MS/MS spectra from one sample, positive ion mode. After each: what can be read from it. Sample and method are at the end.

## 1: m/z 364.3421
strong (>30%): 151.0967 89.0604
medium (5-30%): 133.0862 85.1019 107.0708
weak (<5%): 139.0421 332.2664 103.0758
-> [M+NH4]+ of C20H42O4; a weak lead is 2-[2-(2-tetradecoxyethoxy)ethoxy]ethanol, CCCCCCCCCCCCCCOCCOCCOCCO or something close to it. Likely class: Organooxygen compounds. RT 676 s.
Candidates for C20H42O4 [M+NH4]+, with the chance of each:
  2-[2-(2-tetradecoxyethoxy)ethoxy]ethanol, CCCCCCCCCCCCCCOCCOCCOCCO (60%)
  not listed (40%)
Peaks:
  151.0967 C6H15O4+
  107.0708 C4H11O3+
  85.1019 C6H13+

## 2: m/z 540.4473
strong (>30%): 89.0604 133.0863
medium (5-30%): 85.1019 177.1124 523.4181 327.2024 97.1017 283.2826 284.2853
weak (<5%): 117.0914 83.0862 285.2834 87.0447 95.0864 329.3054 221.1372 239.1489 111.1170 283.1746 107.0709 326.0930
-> [M+NH4]+ of C28H58O8; a weak lead is CCCCCCCCCCCCCCOCCOCCOCCOCCOCCOCCOCCO or something close to it. Likely class: Organooxygen compounds. RT 677 s.
Candidates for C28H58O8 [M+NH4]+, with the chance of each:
  CCCCCCCCCCCCCCOCCOCCOCCOCCOCCOCCOCCO (51%)
  not listed (49%)
Peaks:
  327.2024 C14H31O8+
  117.0914 C6H13O2+
  97.1017 C7H13+
  85.1019 C6H13+
  83.0862 C6H11+

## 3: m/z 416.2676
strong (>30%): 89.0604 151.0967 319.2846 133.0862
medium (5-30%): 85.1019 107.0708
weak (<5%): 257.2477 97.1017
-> Likely 2-[2-(2-dodecoxyethoxy)ethoxy]ethyl hydrogen sulfate, CCCCCCCCCCCCOCCOCCOCCOS(=O)(=O)O or a close isomer (C18H38O7S, [M+NH4]+). Likely class: Organic sulfuric acids and derivatives. RT 673 s.
Candidates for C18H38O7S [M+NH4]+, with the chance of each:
  2-[2-(2-dodecoxyethoxy)ethoxy]ethyl hydrogen sulfate, CCCCCCCCCCCCOCCOCCOCCOS(=O)(=O)O (70%)
  not listed (30%)
Peaks:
  319.2846 C18H39O4+ loss of H3NO3S
  151.0967 C6H15O4+
  107.0708 C4H11O3+
  89.0604 C4H9O2+
  85.1019 C6H13+

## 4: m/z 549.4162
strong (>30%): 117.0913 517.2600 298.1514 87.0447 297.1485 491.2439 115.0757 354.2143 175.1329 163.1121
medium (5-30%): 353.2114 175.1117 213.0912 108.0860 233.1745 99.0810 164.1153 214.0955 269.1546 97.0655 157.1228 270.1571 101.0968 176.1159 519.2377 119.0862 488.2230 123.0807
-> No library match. Formula: undetermined. Fragments with one fitting formula: 163.1121 C11H15O+, 157.1228 C9H17O2+, 123.0807 C8H11O+, 119.0862 C9H11+, 117.0913 C6H13O2+, 115.0757 C6H11O2+, 101.0968 C6H13O+, 99.0810 C6H11O+, 97.0655 C6H9O+, 87.0447 C4H7O2+. RT 661 s.

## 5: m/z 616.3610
strong (>30%): 616.3618 518.3849
medium (5-30%): 500.3751 524.3143 598.3530 426.3378 444.3475 156.1023 107.0862
weak (<5%): 147.1172 133.1017 95.0863 93.0708 81.0706 109.1016 119.0861 84.0813 536.3937 250.2187 159.1173 175.1490 145.1014 105.0704 173.1329 112.0761 121.1017 151.1124 79.0547
-> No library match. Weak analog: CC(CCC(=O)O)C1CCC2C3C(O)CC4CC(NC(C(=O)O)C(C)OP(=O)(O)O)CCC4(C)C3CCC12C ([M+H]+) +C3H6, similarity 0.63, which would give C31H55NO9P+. Formula candidates: C33H55KNO7+ (score 0.42, explains 94%). Losses from the precursor: H2O to 598.3530, H3PO4 to 518.3849. Fragments with one fitting formula: 156.1023 C8H14NO2+, 147.1172 C11H15+, 119.0861 C9H11+, 109.1016 C8H13+, 107.0862 C8H11+, 95.0863 C7H11+, 93.0708 C7H9+, 84.0813 C5H10N+, 81.0706 C6H9+. RT 664 s.

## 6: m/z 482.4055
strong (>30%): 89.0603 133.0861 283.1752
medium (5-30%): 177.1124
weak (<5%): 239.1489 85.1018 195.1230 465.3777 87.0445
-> Ion C25H56NO7+, likely [M+NH4]+ of C25H52O7; structure open. Likely class: Organooxygen compounds. RT 660 s.
Candidates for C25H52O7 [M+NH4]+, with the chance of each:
  CCCCCCCCCCCCCOCCOCCOCCOCCOCCOCCO (27%)
  CCCCCCCCCCCC(C)OCCOCCOCCOCCOCCOCCO (in silico) (8%)
  not listed (65%)
Peaks:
  195.1230 C8H19O5+
  85.1018 C6H13+

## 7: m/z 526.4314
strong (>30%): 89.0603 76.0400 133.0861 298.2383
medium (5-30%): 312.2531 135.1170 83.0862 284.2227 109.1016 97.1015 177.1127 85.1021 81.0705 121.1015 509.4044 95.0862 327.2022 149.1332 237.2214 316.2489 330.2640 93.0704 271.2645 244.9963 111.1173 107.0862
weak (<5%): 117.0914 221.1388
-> The ion is C27H60NO8+. This scan alone may not settle the call. RT 665 s.
Peaks:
  327.2022 C14H31O8+
  284.2227 C16H30NO3+
  271.2645 C17H35O2+
  237.2214 C16H29O+
  149.1332 C11H17+
  135.1170 C10H15+
  121.1015 C9H13+
  117.0914 C6H13O2+
  111.1173 C8H15+
  109.1016 C8H13+
  107.0862 C8H11+
  97.1015 C7H13+
  95.0862 C7H11+
  93.0704 C7H9+
  85.1021 C6H13+
  83.0862 C6H11+
  81.0705 C6H9+

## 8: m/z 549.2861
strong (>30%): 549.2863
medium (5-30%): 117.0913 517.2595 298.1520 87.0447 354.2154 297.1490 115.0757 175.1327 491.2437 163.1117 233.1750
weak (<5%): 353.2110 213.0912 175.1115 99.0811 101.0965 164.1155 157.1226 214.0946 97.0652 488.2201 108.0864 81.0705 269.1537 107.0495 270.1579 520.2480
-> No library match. Formula: undetermined. Fragments with one fitting formula: 157.1226 C9H17O2+, 117.0913 C6H13O2+, 115.0757 C6H11O2+, 107.0495 C7H7O+, 101.0965 C6H13O+, 99.0811 C6H11O+, 97.0652 C6H9O+, 87.0447 C4H7O2+, 81.0705 C6H9+. RT 661 s.

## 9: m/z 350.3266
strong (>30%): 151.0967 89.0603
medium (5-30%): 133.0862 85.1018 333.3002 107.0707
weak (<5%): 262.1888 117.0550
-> [M+NH4]+ of C19H40O4; a weak lead is 2-[2-(2-tridecoxyethoxy)ethoxy]ethanol, CCCCCCCCCCCCCOCCOCCOCCO or something close to it. Likely class: Organooxygen compounds. RT 658 s.
Candidates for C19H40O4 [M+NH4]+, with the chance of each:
  2-[2-(2-tridecoxyethoxy)ethoxy]ethanol, CCCCCCCCCCCCCOCCOCCOCCO (57%)
  not listed (43%)
Peaks:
  333.3002 C19H41O4+ loss of NH3
  151.0967 C6H15O4+
  107.0707 C4H11O3+
  85.1018 C6H13+

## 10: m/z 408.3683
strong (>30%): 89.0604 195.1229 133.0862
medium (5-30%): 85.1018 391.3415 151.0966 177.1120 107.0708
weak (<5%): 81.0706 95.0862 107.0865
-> [M+NH4]+ of C22H46O5; a weak lead is 2-[2-[2-(2-tetradecoxyethoxy)ethoxy]ethoxy]ethanol, CCCCCCCCCCCCCCOCCOCCOCCOCCO or something close to it. Likely class: Organooxygen compounds. RT 674 s.
Candidates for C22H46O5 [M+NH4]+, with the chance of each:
  2-[2-[2-(2-tetradecoxyethoxy)ethoxy]ethoxy]ethanol, CCCCCCCCCCCCCCOCCOCCOCCOCCO (64%)
  not listed (36%)
Peaks:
  195.1229 C8H19O5+
  151.0966 C6H15O4+
  107.0708 C4H11O3+
  85.1018 C6H13+

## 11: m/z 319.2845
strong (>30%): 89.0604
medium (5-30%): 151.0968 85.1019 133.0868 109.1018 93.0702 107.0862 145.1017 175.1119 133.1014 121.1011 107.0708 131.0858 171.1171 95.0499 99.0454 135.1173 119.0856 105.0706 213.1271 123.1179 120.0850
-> Likely Triethylene Glycol Monododecyl Ether, CCCCCCCCCCCCOCCOCCOCCO or a close isomer (C18H38O4, [M+H]+). RT 675 s.
Candidates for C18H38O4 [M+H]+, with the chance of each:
  Triethylene Glycol Monododecyl Ether, CCCCCCCCCCCCOCCOCCOCCO (74%)
  not listed (26%)
Peaks:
  151.0968 C6H15O4+
  135.1173 C10H15+
  123.1179 C9H15+
  121.1011 C9H13+
  119.0856 C9H11+
  109.1018 C8H13+
  107.0862 C8H11+
  107.0708 C4H11O3+
  105.0706 C8H9+
  99.0454 C5H7O2+
  95.0499 C6H7O+
  93.0702 C7H9+
  85.1019 C6H13+

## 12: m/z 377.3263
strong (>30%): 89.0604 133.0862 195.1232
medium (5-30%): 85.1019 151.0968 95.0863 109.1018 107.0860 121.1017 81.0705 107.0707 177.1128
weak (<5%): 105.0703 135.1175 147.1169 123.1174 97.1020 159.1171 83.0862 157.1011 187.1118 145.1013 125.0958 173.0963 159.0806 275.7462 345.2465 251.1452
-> [M+H]+ of C21H44O5; a weak lead is 2-[2-[2-(2-tridecoxyethoxy)ethoxy]ethoxy]ethanol, CCCCCCCCCCCCCOCCOCCOCCOCCO or something close to it. Likely class: Organooxygen compounds. RT 663 s.
Candidates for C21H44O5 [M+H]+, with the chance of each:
  2-[2-[2-(2-tridecoxyethoxy)ethoxy]ethoxy]ethanol, CCCCCCCCCCCCCOCCOCCOCCOCCO (60%)
  not listed (40%)
Peaks:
  195.1232 C8H19O5+
  159.1171 C12H15+
  151.0968 C6H15O4+
  147.1169 C11H15+
  135.1175 C10H15+
  123.1174 C9H15+
  121.1017 C9H13+
  109.1018 C8H13+
  107.0860 C8H11+
  107.0707 C4H11O3+
  105.0703 C8H9+
  97.1020 C7H13+
  95.0863 C7H11+
  85.1019 C6H13+
  83.0862 C6H11+
  81.0705 C6H9+

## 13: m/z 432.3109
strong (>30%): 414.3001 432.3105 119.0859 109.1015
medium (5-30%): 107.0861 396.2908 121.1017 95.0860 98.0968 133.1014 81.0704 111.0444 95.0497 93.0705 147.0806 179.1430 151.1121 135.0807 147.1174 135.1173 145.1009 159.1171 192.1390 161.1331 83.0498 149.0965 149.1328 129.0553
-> The ion is C26H42NO4+. RT 670 s.
Peaks:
  432.3105 precursor
  396.2908 C26H38NO2+ loss of 2 H2O
  192.1390 C12H18NO+
  179.1430 C12H19O+
  161.1331 C12H17+
  159.1171 C12H15+
  151.1121 C10H15O+
  149.1328 C11H17+
  149.0965 C10H13O+
  147.1174 C11H15+
  147.0806 C10H11O+
  135.1173 C10H15+
  135.0807 C9H11O+
  129.0553 C6H9O3+
  121.1017 C9H13+
  119.0859 C9H11+
  111.0444 C6H7O2+
  109.1015 C8H13+
  107.0861 C8H11+
  98.0968 C6H12N+
  95.0860 C7H11+
  95.0497 C6H7O+
  93.0705 C7H9+
  83.0498 C5H7O+
  81.0704 C6H9+

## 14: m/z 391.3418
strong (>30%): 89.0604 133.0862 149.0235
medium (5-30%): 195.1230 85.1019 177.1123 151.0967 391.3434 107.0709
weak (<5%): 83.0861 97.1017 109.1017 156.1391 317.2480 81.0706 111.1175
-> Likely 2-[2-[2-(2-tetradecoxyethoxy)ethoxy]ethoxy]ethanol, CCCCCCCCCCCCCCOCCOCCOCCOCCO or a close isomer (C22H46O5, [M+H]+). RT 678 s.
Candidates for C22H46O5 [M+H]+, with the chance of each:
  2-[2-[2-(2-tetradecoxyethoxy)ethoxy]ethoxy]ethanol, CCCCCCCCCCCCCCOCCOCCOCCOCCO (70%)
  not listed (30%)
Peaks:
  391.3434 precursor
  195.1230 C8H19O5+
  151.0967 C6H15O4+
  107.0709 C4H11O3+
  85.1019 C6H13+

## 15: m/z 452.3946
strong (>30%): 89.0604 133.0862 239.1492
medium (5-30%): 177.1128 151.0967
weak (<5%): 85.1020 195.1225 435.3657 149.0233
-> Likely CCCCCCCCCCCCCCOCCOCCOCCOCCOCCO or a close isomer (C24H50O6, [M+NH4]+). Likely class: Organooxygen compounds. RT 674 s.
Candidates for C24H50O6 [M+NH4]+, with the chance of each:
  CCCCCCCCCCCCCCOCCOCCOCCOCCOCCO (75%)
  not listed (25%)
Peaks:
  239.1492 C10H23O6+
  151.0967 C6H15O4+
  85.1020 C6H13+

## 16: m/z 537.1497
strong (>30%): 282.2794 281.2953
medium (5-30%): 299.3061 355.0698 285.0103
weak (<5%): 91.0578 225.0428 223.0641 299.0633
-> Likely siloxane background ion. This scan alone may not settle the call. RT 670 s.

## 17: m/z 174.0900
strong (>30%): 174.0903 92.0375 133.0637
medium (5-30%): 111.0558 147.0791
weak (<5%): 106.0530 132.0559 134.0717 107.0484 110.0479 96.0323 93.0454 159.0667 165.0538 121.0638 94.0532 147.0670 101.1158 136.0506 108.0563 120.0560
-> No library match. Formula: undetermined. Losses from the precursor: HCN to 147.0791. Fragments with one fitting formula: 134.0717 C7H8N3+, 132.0559 C7H6N3+. RT 672 s.

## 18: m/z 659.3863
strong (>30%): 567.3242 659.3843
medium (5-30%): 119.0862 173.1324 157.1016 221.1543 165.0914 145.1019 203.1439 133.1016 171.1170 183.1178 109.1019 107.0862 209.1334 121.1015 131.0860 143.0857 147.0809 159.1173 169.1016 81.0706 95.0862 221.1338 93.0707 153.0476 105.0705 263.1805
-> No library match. Formula candidates: C31H55N4O11+ (score 0.32, explains 94%); C41H56O5P+ (score 0.28, explains 94%). Fragments with one fitting formula: 171.1170 C13H15+, 169.1016 C13H13+, 159.1173 C12H15+, 157.1016 C12H13+, 143.0857 C11H11+, 131.0860 C10H11+, 121.1015 C9H13+, 119.0862 C9H11+, 109.1019 C8H13+, 107.0862 C8H11+, 105.0705 C8H9+, 95.0862 C7H11+, 93.0707 C7H9+, 81.0706 C6H9+. RT 668 s.

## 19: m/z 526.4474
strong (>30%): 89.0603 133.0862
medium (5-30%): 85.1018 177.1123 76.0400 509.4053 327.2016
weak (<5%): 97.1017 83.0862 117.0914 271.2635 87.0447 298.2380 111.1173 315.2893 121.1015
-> The ion is C31H60NO5+. Likely class: Carboxylic acids and derivatives. This scan alone may not settle the call. RT 663 s.
Peaks:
  271.2635 C17H35O2+
  117.0914 C6H13O2+
  97.1017 C7H13+
  85.1018 C6H13+
  83.0862 C6H11+
  76.0400 C2H6NO2+

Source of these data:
Acquired on: Q Exactive
Preparation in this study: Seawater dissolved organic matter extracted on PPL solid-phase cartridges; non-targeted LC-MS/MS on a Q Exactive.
Sample metadata: run type: pooled QC
Title: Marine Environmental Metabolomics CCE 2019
